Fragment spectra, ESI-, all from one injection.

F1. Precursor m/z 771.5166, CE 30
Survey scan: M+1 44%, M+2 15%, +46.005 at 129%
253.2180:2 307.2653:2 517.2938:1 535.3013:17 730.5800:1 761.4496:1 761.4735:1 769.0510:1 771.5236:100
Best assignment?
Ion C42H76O10P-, likely [M-H]- of C42H77O10P; structure open. This scan alone may not settle the call. RT = 1.2 min.
Peak assignments: 771.5236 = C42H76O10P- precursor; 535.3013 = C26H48O9P-; 307.2653 = C20H35O2-; 253.2180 = C16H29O2-

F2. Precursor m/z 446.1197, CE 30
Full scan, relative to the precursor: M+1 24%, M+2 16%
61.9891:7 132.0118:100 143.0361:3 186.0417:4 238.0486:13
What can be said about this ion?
Tentative formulas, best first: C18H25NO10P- (score 0.15, explains 100%); C21H24N3O4S2- (score 0.10, explains 100%). RT = 1.3 min

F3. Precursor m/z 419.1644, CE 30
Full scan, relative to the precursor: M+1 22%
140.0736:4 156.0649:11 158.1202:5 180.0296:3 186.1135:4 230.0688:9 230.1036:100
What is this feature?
Best ion formula, uncertain: C20H28NaO8-. This ion alone may not settle the call. Some main peaks are unassigned, so the spectrum may be mixed. RT = 1.3 min

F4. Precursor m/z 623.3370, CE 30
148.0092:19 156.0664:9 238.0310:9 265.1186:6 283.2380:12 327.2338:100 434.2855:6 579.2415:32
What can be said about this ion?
Best ion formula, uncertain: C33H51O11-. This ion alone may not settle the call. The spectrum may be mixed. RT = 1.3 min.
Peak assignments: 327.2338 = C22H31O2-

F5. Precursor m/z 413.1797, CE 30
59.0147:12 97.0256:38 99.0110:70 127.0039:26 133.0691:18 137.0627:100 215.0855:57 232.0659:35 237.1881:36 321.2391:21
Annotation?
Fragments with one fitting formula: 127.0039 C5H3O4-, 59.0147 C2H3O2-. RT = 1.2 min

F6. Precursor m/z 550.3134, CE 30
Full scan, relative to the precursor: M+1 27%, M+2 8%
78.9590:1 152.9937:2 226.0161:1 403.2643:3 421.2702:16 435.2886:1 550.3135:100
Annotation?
Tentatively the lipid PS O-20:1 (C26H50NO9P, [M-H]-). RT = 1.2 min.
Peak assignments: 550.3135 = C26H49NO9P- precursor; 435.2886 = C22H44O6P-; 421.2702 = C21H42O6P-; 78.9590 = O3P-

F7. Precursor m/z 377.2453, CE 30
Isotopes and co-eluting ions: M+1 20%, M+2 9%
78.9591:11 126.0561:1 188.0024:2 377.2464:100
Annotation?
Ion C19H38O5P-, likely [M-H]- of C19H39O5P; structure open. This scan alone may not settle the call. RT = 1.2 min.
Chance of each structure for C19H39O5P [M-H]-: CCCCCCCCCCCCCCCCOCC1COP(=O)(O)O1, p=11%; none of these, p=89%
Peak assignments: 377.2464 = C19H38O5P- precursor; 78.9591 = O3P-

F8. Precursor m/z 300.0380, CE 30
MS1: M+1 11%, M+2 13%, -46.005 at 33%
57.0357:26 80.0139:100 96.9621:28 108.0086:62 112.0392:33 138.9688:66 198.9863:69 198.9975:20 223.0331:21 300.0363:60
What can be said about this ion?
Best ion formula, uncertain: C8H14NO9S-. RT = 1.3 min.
Peak assignments: 300.0363 = C8H14NO9S- precursor; 138.9688 = C2H3O5S-; 112.0392 = C5H6NO2-; 80.0139 = C4H2NO-; 57.0357 = C3H5O-

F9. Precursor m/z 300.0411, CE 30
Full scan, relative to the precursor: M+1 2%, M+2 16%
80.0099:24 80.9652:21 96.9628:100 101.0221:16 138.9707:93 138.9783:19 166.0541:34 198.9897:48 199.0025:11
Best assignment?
Ion formula C8H14NO9S-; adduct and structure open. Class: Organooxygen compounds. RT = 1.2 min.
Peak assignments: 166.0541 = C5H12NO3S-; 138.9707 = C2H3O5S-; 80.9652 = HO3S-

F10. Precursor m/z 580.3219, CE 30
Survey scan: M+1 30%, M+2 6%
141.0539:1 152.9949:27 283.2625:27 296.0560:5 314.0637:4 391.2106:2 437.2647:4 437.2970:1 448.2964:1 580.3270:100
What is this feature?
Best ion formula, uncertain: C27H51NO10P-. RT = 1.3 min.
Chance of each structure for C27H52NO10P [M-H]-: CCCCCCCCCCCCCCCCCC(=O)OCC(O)COP(=O)(O)OCC(NC(=O)CC)C(=O)O, p=7%; CCCCCCCCCCCCCCCCCC(=O)OCC(O)COP(=O)(O)OCCNC(=O)CCC(=O)O (in silico), p=3%; none of these, p=90%
Peak assignments: 580.3270 = C27H51NO10P- precursor; 437.2647 = C21H42O7P-; 391.2106 = C15H36O9P-; 283.2625 = C18H35O2-; 152.9949 = C3H6O5P-; 141.0539 = C7H9O3-

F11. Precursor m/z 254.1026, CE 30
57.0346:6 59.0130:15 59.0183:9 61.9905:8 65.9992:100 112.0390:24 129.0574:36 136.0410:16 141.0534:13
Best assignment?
Ion C12H16NO5-, likely [M-H]- of C12H17NO5; structure open. RT = 1.2 min.
Peak assignments: 136.0410 = C7H6NO2-; 112.0390 = C5H6NO2-; 65.9992 = C3NO-; 59.0130 = C2H3O2-; 57.0346 = C3H5O-

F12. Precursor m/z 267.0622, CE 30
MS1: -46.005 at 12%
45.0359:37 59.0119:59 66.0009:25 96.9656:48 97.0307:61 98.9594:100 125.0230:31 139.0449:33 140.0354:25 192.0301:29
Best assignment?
Precursor loses C2H5NO2 to 192.0301. Fragments with one fitting formula: 97.0307 C5H5O2-, 45.0359 C2H5O-. RT = 1.2 min

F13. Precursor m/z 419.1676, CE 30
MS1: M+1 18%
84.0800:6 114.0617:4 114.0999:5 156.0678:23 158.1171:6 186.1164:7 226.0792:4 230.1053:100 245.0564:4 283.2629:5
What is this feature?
Tentative formulas, best first: C21H22F3N4O2- (score 0.90, explains 79%). Top candidate: [M-H]- of C21H23F3N4O2. RT = 1.2 min

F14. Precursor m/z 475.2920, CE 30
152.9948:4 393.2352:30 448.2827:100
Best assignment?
Precursor loses HCN to 448.2827. Tentative formulas, best first: C25H39N4O5- (score 0.11, explains 90%). RT = 1.3 min

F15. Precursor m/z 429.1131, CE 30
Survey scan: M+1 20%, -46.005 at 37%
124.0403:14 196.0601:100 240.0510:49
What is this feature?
Tentative formulas, best first: C17H21N2O11- (score 0.41, explains 100%); C21H21N2O6S- (score 0.12, explains 100%). RT = 1.3 min

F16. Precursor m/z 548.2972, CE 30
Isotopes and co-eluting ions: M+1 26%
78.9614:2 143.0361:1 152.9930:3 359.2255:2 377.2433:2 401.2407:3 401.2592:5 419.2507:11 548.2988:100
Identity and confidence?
Precursor loses C5H7NO3 to 419.2507. Tentative formulas, best first: C28H42N3O8- (score 0.11, explains 90%). RT = 1.2 min

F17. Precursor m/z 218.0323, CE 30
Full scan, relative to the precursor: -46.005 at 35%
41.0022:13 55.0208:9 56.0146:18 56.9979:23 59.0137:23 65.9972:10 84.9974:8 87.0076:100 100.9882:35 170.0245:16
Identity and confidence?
Best ion formula, uncertain: C7H8NO7-. This ion alone may not settle the call. RT = 1.3 min.
Peak assignments: 100.9882 = C3HO4-; 87.0076 = C3H3O3-; 65.9972 = C3NO-; 59.0137 = C2H3O2-; 56.9979 = C2HO2-; 56.0146 = C2H2NO-; 41.0022 = C2HO-

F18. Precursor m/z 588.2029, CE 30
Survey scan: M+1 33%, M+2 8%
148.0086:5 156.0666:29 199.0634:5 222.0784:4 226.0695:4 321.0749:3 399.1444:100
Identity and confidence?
Tentative formulas, best first: C29H35NO10P- (score 0.25, explains 97%); C28H34N3O9S- (score 0.09, explains 97%). RT = 1.3 min

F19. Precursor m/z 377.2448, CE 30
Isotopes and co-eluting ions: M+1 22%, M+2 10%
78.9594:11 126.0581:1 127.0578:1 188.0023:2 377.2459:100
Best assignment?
Ion C19H38O5P-, likely [M-H]- of C19H39O5P; structure open. This scan alone may not settle the call. RT = 1.2 min.
Chance of each structure for C19H39O5P [M-H]-: CCCCCCCCCCCCCCCCOCC1COP(=O)(O)O1, p=11%; none of these, p=89%
Peak assignments: 377.2459 = C19H38O5P- precursor; 78.9594 = O3P-

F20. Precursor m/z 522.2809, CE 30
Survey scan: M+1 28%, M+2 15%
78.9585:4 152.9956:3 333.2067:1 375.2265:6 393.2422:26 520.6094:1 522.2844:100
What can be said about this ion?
Tentative formulas, best first: C24H45NO9P- (score 0.21, explains 93%). RT = 1.3 min

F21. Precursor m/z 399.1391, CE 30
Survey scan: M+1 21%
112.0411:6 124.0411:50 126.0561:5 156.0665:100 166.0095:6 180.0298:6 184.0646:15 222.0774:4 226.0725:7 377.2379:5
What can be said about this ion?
Probably not a sample metabolite as such: magnesium adduct ion, MgC16H25NO9-. RT = 1.2 min

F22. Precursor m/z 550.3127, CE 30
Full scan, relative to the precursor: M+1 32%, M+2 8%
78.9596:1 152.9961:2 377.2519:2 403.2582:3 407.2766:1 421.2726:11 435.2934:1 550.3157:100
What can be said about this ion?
Best ion formula, uncertain: C26H49NO9P-. RT = 1.2 min.
Peak assignments: 550.3157 = C26H49NO9P- precursor; 421.2726 = C21H42O6P-; 407.2766 = C24H39O5-; 403.2582 = C21H40O5P-; 152.9961 = C3H6O5P-; 78.9596 = O3P-

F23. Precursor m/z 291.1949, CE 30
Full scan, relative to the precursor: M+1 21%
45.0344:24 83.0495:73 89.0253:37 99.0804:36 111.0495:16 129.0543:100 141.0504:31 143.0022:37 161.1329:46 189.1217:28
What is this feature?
Tentatively the lipid FA 18:4;O (C18H28O3, [M-H]-). This scan alone may not settle the call. RT = 1.3 min.
Peak assignments: 161.1329 = C12H17-; 129.0543 = C6H9O3-; 99.0804 = C6H11O-; 89.0253 = C3H5O3-; 83.0495 = C5H7O-; 45.0344 = C2H5O-

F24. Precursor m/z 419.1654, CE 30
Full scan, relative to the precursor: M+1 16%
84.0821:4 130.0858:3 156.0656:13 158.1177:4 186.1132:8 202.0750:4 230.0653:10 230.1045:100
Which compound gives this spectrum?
Best ion formula, uncertain: C20H28NaO8-. This ion alone may not settle the call. Some main peaks are unassigned, so the spectrum may be mixed. RT = 1.2 min

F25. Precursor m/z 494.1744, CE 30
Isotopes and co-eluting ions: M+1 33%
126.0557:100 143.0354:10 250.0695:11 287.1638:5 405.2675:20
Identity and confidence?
Tentative formulas, best first: C27H29NO6P- (score 0.20, explains 81%). RT = 1.2 min

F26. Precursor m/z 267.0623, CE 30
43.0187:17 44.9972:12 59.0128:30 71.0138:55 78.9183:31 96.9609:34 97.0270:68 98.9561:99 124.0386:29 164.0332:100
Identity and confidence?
Fragments with one fitting formula: 71.0138 C3H3O2-, 59.0128 C2H3O2-, 43.0187 C2H3O-. RT = 1.2 min

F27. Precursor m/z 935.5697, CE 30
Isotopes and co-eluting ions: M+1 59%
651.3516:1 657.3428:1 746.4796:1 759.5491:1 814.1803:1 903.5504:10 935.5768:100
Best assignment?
Best ion formula, uncertain: C48H89O13P2-. This scan alone may not settle the call. RT = 1.3 min.
Chance of each structure for C48H90O13P2 [M-H]-: CCCCCC=CCC=CCC=CCCCCC(=O)OCC(COP(=O)(O)OCC(O)COP(=O)(O)O)OC(=O)CCCCCCCCCCCCCCCCCCCCCCC, p=18%; CCCCCC=CCC=CCC=CCCCCC(=O)OC(COC(=O)CCCCCCCCCCCCCCCCCCCCCCC)COP(=O)(O)OCC(O)COP(=O)(O)O, p=5%; CCCCCC=CCC=CCC=CCCCCCCCCC(=O)OCC(COP(=O)(O)OCC(O)COP(=O)(O)O)OC(=O)CCCCCCCCCCCCCCCCCCC, p=3%; none of these, p=74%
Peak assignments: 935.5768 = C48H89O13P2- precursor; 903.5504 = C47H85O12P2- (loss of CH4O)

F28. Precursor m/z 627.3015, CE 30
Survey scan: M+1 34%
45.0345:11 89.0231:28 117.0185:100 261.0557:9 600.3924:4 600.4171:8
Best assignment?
Fragments with one fitting formula: 89.0231 C3H5O3-, 45.0345 C2H5O-. Tentative formulas, best first: C31H47O13- (score 0.34, explains 82%). RT = 1.2 min

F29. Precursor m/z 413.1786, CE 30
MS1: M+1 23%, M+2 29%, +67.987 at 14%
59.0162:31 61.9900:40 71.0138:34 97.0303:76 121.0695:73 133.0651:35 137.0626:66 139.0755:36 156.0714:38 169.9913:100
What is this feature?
Fragments with one fitting formula: 97.0303 C5H5O2-, 71.0138 C3H3O2-. RT = 1.2 min

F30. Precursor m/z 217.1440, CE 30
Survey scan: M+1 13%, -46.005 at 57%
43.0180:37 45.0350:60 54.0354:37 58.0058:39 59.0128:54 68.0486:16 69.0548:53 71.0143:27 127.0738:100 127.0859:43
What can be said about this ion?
Best ion formula, uncertain: C11H21O4-. RT = 1.3 min

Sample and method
Mass spectrometer: ABI Sciex 6600 TripleTOF
Run type: pooled QC
Method: HILIC, negative mode
Sample: chromatography: HILIC; ACQUITY UPLC BEH Amide (100 x 2.1mm,1.7um); sample source: holobiont; material: Holobiont
Project: Lineage-Specific Thermal Tolerance Mechanisms in Stony and Soft Corals: Insights from Photophysiology and Metabolomics
Accession: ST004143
